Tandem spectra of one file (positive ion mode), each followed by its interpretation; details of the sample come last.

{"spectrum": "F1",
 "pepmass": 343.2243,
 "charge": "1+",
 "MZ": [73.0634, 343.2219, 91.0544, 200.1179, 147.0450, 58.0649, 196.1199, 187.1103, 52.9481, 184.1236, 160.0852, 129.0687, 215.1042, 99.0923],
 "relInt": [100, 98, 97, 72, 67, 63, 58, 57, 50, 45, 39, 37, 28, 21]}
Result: Best ion formula, uncertain: C20H32NaO3+. This scan alone may not settle the call. RT 230 s.

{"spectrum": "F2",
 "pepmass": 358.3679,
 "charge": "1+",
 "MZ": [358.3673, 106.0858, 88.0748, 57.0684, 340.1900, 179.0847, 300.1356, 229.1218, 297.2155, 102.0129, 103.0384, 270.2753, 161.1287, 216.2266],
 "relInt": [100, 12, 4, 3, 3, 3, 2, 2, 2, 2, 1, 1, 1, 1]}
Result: Best ion formula, uncertain: C22H48NO2+. RT 231 s.

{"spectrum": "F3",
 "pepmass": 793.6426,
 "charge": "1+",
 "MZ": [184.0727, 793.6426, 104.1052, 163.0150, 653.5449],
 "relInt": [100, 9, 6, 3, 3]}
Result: Likely formula C43H86NO8P ([M+NH4]+, ion C43H90N2O8P+). RT 231 s.
Fragment ions: 793.6426 precursor; 184.0727 C5H15NO4P+

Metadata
Organism or sample type: Tunicata
MS platform: 6545 Q-TOF LC/MS
Preparation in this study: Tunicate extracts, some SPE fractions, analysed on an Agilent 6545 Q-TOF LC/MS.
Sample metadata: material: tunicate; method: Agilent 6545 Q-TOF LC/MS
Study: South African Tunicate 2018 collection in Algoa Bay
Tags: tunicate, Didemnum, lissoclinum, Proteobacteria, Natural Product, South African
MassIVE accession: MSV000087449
